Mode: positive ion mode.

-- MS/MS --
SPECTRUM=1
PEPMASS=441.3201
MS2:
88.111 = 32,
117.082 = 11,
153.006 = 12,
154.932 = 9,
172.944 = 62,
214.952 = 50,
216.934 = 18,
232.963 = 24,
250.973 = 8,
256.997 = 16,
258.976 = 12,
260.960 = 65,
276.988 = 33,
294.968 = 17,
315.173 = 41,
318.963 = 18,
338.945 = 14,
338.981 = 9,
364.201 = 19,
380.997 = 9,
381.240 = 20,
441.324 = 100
Tentative composition C25H45O6+. This scan alone may not settle the call. Much of the strong signal is not assigned to this ion. RT 99 s.

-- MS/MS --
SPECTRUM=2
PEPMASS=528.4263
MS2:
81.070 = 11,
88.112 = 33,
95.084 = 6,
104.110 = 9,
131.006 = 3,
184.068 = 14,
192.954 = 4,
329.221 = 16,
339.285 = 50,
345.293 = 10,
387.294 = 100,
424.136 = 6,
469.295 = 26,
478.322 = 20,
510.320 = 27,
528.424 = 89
By mass alone: 88.112 C5H14N+, 81.070 C6H9+. RT 100 s.

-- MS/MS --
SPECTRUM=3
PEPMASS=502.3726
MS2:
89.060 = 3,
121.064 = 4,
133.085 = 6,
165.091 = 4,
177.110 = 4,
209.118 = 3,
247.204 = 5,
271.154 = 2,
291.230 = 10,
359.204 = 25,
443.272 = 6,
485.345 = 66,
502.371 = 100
Tentative composition C27H52NO7+. Another ion of the same compound would help confirm this. RT 97 s.
Fragment ions: m/z 165.091 C10H13O2+; m/z 209.118 C12H17O3+; m/z 485.345 C27H49O7+ loss of NH3; m/z 502.371 precursor

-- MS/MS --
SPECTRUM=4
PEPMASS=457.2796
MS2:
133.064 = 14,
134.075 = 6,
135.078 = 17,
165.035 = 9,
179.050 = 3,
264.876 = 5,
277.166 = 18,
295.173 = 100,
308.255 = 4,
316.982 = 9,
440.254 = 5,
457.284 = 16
Likely formula C25H44O3S2 ([M+H]+, ion C25H45O3S2+). RT 109 s.
Fragment ions: m/z 133.064 C9H9O+; m/z 277.166 C14H29OS2+; m/z 295.173 C17H27O2S+; m/z 457.284 precursor

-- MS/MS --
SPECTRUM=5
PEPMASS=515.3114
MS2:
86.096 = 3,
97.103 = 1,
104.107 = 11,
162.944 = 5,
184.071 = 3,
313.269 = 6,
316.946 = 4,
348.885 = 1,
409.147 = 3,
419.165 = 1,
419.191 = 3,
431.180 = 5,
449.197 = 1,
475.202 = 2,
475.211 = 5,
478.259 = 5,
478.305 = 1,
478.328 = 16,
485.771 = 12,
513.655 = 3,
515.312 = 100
By mass alone: 104.107 C5H14NO+, 86.096 C5H12N+. Often a marker: 104.107 (choline); isomers are possible. RT 102 s.

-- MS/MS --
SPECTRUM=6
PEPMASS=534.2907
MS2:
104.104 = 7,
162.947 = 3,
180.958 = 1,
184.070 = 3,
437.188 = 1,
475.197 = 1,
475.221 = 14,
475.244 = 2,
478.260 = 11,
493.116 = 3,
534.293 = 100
Tentative composition C24H50KNO7P+. Another ion of the same compound would help confirm this. RT 102 s.

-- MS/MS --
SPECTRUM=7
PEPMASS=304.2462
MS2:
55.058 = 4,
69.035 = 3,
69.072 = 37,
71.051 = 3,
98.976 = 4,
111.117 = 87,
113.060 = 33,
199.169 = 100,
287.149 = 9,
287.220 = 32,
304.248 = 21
Losses from the precursor: NH3 to 287.220. By mass alone: 111.117 C8H15+. RT 105 s.

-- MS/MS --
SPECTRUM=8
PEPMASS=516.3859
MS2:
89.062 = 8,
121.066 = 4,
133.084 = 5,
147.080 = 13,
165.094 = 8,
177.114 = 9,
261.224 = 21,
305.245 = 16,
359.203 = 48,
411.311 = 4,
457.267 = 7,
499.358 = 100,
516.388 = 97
Tentative composition C28H54NO7+. This scan alone may not settle the call. RT 110 s.

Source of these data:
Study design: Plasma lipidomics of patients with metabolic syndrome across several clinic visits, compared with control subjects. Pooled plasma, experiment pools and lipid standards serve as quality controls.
Sample metadata: run type: pooled QC
Study: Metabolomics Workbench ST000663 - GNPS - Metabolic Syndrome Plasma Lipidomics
